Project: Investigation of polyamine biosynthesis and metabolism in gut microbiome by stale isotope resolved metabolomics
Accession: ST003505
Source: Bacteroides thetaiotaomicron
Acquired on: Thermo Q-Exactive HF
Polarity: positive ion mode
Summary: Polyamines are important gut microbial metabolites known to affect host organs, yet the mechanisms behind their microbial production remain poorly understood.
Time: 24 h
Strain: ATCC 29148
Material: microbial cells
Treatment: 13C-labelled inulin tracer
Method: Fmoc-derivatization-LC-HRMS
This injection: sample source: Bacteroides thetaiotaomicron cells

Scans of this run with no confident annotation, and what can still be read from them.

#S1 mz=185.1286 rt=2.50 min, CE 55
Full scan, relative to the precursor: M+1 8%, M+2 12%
56.9657:9 60.0452:11[C2H6NO+] 68.0502:7[C4H6N+] 69.0706:11[C5H9+] 70.0659:44[C4H8N+] 72.0452:40[C3H6NO+] 84.0814:10[C5H10N+] 84.9604:14 86.0607:10[C4H8NO+] 86.0971:99[C5H12N+] 97.0082:20 98.0606:10[C5H8NO+] 112.1125:37[C7H14N+] 114.0555:6[C5H8NO2+] 114.0919:41[C6H12NO+] 129.0701:10 140.1072:30[C8H14NO+] 156.9750:10 157.1340:9[C8H17N2O+] 174.9851:100 176.0140:7 185.1282:6[precursor]
Annotation: Composition C9H17N2O2+; not identified further. Class: Carboxylic acids and derivatives.
Candidates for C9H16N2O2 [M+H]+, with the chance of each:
  3-methyl-6-(2-methylpropyl)piperazine-2,5-dione, CC(C)CC1NC(=O)C(C)NC1=O 0.18
  something else 0.82

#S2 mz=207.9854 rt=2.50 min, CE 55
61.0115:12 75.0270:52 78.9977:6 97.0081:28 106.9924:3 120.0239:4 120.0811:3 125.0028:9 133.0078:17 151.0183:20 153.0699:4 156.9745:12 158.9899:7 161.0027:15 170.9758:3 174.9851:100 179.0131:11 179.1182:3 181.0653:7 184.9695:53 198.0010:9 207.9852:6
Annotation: Reads as inorganic or metal-containing ion. This scan alone may not settle the call.

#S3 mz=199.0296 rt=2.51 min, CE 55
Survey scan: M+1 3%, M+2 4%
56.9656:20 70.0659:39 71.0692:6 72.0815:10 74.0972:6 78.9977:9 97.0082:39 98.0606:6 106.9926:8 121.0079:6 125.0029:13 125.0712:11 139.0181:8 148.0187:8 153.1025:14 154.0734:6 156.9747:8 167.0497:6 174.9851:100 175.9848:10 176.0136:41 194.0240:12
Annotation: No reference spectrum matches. Formula: undetermined.

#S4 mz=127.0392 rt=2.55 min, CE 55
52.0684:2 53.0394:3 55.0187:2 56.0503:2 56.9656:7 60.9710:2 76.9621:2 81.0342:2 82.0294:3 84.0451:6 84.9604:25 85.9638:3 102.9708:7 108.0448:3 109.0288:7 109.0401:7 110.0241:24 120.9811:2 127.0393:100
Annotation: Composition C6H7O3+; not identified further. This scan alone may not settle the call. The spectrum may be mixed.

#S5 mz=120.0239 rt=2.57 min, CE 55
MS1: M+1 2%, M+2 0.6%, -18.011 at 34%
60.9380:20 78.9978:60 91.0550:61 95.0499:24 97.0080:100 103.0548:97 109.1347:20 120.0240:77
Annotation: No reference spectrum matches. Formula: undetermined.

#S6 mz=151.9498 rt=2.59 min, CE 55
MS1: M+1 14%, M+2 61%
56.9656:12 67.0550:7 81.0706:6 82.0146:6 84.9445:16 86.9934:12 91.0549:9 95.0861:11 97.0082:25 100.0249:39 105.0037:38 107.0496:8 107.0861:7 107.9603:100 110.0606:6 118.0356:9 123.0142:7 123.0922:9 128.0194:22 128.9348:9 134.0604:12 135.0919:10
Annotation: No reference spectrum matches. Formula: undetermined. Neutral losses: CO2 to 107.9603.

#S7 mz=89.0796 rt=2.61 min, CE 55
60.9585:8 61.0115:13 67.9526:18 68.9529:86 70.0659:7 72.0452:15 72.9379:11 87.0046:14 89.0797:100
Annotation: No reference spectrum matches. Formula: undetermined. The spectrum may be mixed.

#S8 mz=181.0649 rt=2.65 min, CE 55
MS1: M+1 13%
61.0115:2 75.0270:8 78.9977:4 97.0081:22 125.0712:3 133.0081:3 151.0183:4 152.0622:43[C12H8+•] 153.0700:100[C12H9+] 154.0733:6 169.0649:4 174.9851:11 179.0814:4 181.0649:98[precursor]
Annotation: Likely formula C13H8O ([M+H]+, ion C13H9O+).
Candidates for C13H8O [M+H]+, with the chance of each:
  Fluorenone, O=C1c2ccccc2-c2ccccc21 0.41
  Phenalen-1-one, O=C1C=Cc2cccc3cccc1c23 0.06
  something else 0.53

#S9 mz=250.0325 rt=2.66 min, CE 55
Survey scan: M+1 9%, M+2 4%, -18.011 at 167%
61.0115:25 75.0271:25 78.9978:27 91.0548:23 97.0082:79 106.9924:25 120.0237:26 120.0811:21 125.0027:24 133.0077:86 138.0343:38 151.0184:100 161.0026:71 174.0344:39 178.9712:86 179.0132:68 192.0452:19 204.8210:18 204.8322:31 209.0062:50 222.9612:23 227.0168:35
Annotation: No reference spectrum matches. Formula: undetermined.

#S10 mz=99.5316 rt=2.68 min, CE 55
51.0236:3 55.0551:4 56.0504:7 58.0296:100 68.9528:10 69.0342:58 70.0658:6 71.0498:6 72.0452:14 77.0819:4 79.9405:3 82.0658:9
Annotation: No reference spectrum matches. Formula: undetermined. The spectrum may be mixed.

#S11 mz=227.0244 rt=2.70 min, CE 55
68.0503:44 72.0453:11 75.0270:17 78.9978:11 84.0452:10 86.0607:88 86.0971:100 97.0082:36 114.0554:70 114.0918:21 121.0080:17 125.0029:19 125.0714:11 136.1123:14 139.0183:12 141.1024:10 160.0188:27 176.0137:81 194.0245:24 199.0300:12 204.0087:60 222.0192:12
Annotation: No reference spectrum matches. Formula: undetermined. Fragments with one fitting formula: 84.0452 C4H6NO+. The spectrum may be mixed.

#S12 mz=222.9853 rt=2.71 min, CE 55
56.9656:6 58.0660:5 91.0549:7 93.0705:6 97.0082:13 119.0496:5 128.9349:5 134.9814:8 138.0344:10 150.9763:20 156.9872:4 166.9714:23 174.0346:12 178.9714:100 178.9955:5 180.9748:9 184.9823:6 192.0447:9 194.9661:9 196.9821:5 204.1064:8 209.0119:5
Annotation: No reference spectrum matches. Formula: undetermined. The spectrum may be mixed.

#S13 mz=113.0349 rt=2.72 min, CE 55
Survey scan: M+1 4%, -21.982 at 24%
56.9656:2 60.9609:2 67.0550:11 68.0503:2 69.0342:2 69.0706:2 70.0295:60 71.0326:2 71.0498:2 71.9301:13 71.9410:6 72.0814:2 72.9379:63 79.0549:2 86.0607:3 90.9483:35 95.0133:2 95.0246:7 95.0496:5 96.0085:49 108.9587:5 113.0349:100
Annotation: [M+H]+ of C4H4N2O2, probably Uracil, O=c1cc[nH]c(=O)[nH]1.

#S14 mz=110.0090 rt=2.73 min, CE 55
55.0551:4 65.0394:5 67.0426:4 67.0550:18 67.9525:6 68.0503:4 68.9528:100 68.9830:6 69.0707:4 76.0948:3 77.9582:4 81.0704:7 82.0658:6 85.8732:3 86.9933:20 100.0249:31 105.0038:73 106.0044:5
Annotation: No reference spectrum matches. Formula: undetermined. The spectrum may be mixed.

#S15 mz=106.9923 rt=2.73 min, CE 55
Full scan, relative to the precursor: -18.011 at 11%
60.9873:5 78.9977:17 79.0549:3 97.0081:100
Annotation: Likely aluminium adduct ion: AlCH4O4+.
